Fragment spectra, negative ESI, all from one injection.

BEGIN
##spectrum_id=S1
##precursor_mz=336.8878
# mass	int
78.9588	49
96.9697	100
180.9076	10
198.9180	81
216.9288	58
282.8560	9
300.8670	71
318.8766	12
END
Likely inorganic or metal-containing ion. Confidence 0.80.

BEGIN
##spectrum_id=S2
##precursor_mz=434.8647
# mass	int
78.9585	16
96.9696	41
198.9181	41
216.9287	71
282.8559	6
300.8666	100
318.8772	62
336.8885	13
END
Likely inorganic or metal-containing ion. Confidence 0.80.

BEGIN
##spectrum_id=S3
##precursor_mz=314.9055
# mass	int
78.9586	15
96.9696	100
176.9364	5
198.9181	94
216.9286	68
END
Likely inorganic or metal-containing ion. Confidence 0.80.

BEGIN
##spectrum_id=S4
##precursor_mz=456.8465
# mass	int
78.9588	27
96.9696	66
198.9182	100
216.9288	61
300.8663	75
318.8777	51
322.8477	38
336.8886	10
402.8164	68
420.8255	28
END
Likely inorganic or metal-containing ion. Confidence 0.80.

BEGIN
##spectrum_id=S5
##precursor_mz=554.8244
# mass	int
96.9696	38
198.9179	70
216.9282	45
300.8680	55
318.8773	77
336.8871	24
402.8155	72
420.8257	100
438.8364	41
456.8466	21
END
Likely inorganic or metal-containing ion. Confidence 0.80.

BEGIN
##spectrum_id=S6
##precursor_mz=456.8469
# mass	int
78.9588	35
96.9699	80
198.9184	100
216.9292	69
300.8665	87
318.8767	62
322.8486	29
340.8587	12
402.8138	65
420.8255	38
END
Likely inorganic or metal-containing ion. Confidence 0.80.

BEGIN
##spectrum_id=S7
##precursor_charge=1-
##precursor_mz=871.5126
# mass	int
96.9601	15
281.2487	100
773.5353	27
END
Probably PI 34:1, C43H81O13P, as [M+Cl]-. This ion alone may not settle the call. Confidence 0.89.
Assigned peaks: 773.5353 = C43H78ClO9- loss of H3PO4; 281.2487 = C18H33O2-

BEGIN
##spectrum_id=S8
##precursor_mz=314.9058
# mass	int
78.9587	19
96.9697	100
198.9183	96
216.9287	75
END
Likely inorganic or metal-containing ion. Confidence 0.80.

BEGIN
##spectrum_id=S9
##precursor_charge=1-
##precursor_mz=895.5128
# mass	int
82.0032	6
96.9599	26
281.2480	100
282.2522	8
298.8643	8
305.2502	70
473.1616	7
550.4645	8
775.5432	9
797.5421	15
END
Probably PI 36:3, C45H81O13P, as [M+Cl]-. This ion alone may not settle the call. Confidence 0.89.
Assigned peaks: 305.2502 = C20H33O2-; 281.2480 = C18H33O2-

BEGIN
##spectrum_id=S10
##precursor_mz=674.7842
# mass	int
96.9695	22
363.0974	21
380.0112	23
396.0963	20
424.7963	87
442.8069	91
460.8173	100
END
Likely inorganic or metal-containing ion. Confidence 0.80.

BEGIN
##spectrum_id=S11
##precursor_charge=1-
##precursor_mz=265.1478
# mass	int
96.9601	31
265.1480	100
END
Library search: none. Ranked ion formulas (unconfirmed): C12H25O4S- (score 0.16, explains 59%).

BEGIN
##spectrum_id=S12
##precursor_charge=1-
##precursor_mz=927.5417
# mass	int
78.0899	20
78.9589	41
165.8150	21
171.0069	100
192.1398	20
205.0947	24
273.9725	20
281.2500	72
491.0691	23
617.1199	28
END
Best ion formula, uncertain: C45H85O15P2-. Confidence 0.68.
Possible structures (probability): CCCCCCCCC=CCCCCCCCC(=O)OCC(O)COP(=O)(O)OCC(O)COP(=O)(O)OCC(O)COC(=O)CCCCCCCC=CCCCCCCCC as [M-H]-, p=0.16; CCCCCCC=CCCCCCCCCCC(=O)OCC(O)COP(=O)(O)OCC(O)COP(=O)(O)OCC(O)COC(=O)CCCCCCCC=CCCCCCCCC as [M-H]-, p=0.12; CCCCCCC=CCCCCCCCCCC(=O)OCC(O)COP(=O)(O)OCC(O)COP(=O)(O)OCC(O)COC(=O)CCCCCCCCCC=CCCCCCC as [M-H]-, p=0.11; CCCCCCC=CCCCCCCCC(=O)OCC(O)COP(=O)(O)OCC(O)COP(=O)(O)OCC(O)COC(=O)CCCCCCCCCC=CCCCCCCCC as [M-H]-, p=0.04; PGP(18:1(9Z)/20:1(13Z)), CCCCCCC=CCCCCCCCCCCCC(=O)OC(COC(=O)CCCCCCCC=CCCCCCCCC)COP(=O)(O)OCC(O)COP(=O)(O)O as [M+HCOO]-, p=0.04; other, p=0.53
Assigned peaks: 281.2500 = C18H33O2-; 171.0069 = C3H8O6P-; 78.9589 = O3P-

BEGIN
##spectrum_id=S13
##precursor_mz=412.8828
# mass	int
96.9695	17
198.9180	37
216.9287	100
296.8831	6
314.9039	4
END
Likely inorganic or metal-containing ion. Confidence 0.80.

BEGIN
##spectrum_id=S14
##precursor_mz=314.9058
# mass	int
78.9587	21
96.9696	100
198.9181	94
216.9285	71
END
Likely inorganic or metal-containing ion. Confidence 0.80.

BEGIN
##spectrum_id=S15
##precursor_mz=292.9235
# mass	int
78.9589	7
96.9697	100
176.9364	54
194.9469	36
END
Likely inorganic or metal-containing ion. Confidence 0.80.

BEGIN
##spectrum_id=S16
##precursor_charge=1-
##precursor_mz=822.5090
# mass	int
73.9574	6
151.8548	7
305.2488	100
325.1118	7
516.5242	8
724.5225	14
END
A weak lead: PS 36:2, C42H78NO10P, [M+Cl]-. Confidence 0.55.
Assigned peaks: 305.2488 = C20H33O2-

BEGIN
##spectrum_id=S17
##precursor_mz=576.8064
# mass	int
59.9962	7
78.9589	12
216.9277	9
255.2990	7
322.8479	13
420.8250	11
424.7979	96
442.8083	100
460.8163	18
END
Likely inorganic or metal-containing ion. Confidence 0.80.

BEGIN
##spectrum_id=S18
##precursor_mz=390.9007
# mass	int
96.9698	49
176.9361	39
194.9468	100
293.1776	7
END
Likely inorganic or metal-containing ion. Confidence 0.80.

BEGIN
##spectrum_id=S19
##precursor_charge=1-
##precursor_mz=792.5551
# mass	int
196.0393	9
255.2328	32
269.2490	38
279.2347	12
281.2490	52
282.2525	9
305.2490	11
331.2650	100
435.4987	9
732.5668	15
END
Tentatively CCCCCCCCC=CCCCCCCCC(=O)OCC(COP(=O)(O)OCCN(C)C)OC(=O)CCCCCCCC=CCCCCCCCC or a related isomer (C43H82NO8P, [M+Na-2H]-). This ion alone may not settle the call. Confidence 0.59.
Assigned peaks: 331.2650 = C22H35O2-; 305.2490 = C20H33O2-; 281.2490 = C18H33O2-; 269.2490 = C17H33O2-; 255.2328 = C16H31O2-

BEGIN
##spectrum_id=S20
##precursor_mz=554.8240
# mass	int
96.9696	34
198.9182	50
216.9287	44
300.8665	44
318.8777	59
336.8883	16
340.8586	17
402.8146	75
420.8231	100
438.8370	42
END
Likely inorganic or metal-containing ion. Confidence 0.80.

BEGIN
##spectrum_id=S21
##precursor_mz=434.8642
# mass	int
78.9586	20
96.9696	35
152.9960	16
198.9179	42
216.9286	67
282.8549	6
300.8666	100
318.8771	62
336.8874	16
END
Likely inorganic or metal-containing ion. Confidence 0.80.

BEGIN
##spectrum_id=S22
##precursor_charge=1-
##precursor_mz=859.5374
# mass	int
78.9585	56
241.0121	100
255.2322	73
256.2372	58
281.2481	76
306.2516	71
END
C45H80O13P-; most likely C45H81O13P as [M-H]-. No structure assigned. Confidence 0.81.
Assigned peaks: 281.2481 = C18H33O2-; 255.2322 = C16H31O2-; 241.0121 = C6H10O8P-; 78.9585 = O3P-

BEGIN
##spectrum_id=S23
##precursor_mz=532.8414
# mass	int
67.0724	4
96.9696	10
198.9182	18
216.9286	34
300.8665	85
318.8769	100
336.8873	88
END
Likely inorganic or metal-containing ion. Confidence 0.80.

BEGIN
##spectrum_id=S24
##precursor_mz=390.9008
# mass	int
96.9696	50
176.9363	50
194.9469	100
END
Likely inorganic or metal-containing ion. Confidence 0.80.

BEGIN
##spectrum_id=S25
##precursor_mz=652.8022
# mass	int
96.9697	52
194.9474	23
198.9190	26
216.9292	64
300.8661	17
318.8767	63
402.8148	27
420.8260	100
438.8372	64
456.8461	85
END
Likely inorganic or metal-containing ion. Confidence 0.80.

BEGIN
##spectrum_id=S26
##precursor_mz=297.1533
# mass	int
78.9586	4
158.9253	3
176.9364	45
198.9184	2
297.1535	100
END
Likely inorganic or metal-containing ion. Confidence 0.80.

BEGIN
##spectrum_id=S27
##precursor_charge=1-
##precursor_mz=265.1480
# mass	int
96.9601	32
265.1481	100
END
Best ion formula, uncertain: C12H25O4S-. Confidence 0.51.
Possible structures for C12H26O4S [M-H]- (probability): Dodecyl sulfate, CCCCCCCCCCCCOS(=O)(=O)O, p=0.30; other, p=0.70
Assigned peaks: 265.1481 = precursor; 96.9601 = HO4S-

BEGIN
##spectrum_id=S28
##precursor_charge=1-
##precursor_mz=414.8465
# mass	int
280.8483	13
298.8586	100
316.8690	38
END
Likely inorganic or metal-containing ion. Confidence 0.80.

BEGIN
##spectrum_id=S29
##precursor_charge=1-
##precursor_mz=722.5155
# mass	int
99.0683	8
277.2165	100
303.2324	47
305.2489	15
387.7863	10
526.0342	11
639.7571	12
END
C41H73NO7P-; most likely C41H74NO7P as [M-H]-. No structure assigned. Confidence 0.85.
Assigned peaks: 305.2489 = C20H33O2-; 303.2324 = C20H31O2-; 277.2165 = C18H29O2-

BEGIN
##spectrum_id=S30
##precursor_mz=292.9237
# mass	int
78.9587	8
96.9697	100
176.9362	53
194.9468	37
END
Likely inorganic or metal-containing ion. Confidence 0.80.

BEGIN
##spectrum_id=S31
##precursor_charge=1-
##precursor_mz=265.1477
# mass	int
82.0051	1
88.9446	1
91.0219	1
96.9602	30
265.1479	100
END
Best ion formula, uncertain: C12H25O4S-. This scan alone may not settle the call. Confidence 0.85.
Assigned peaks: 265.1479 = precursor; 96.9602 = HO4S-; 91.0219 = C3H7OS-

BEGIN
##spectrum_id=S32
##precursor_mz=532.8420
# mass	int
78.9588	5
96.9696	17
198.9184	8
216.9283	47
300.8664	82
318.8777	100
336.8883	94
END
Likely inorganic or metal-containing ion. Confidence 0.80.

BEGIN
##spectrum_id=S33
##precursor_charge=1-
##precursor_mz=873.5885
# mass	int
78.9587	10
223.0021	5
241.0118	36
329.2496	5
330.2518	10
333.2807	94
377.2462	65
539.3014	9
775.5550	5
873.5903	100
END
A weak lead: PI O-38:3, C47H87O12P, [M-H]-. Confidence 0.58.
Assigned peaks: 873.5903 = precursor; 539.3014 = C25H48O10P-; 377.2462 = C19H38O5P-; 333.2807 = C22H37O2-; 329.2496 = C22H33O2-; 241.0118 = C6H10O8P-; 223.0021 = C6H8O7P-; 78.9587 = O3P-

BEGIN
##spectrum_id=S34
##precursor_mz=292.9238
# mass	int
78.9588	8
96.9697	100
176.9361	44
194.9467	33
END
Likely inorganic or metal-containing ion. Confidence 0.80.

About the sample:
Sample origin: Homo sapiens
Mass spectrometer: Thermo Q Exactive Orbitrap
Study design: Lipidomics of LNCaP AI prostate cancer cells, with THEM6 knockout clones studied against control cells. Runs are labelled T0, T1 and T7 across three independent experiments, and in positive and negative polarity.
Sample: method: negative polarity, reversed-phase C18; strain: LNCaP AI; extract: butanol-methanol (1:1); material: LNCaP AI cells; chromatography: Reversed phase; Acquity CSH C18 (100 x 2.1mm, 1.7um)
Title: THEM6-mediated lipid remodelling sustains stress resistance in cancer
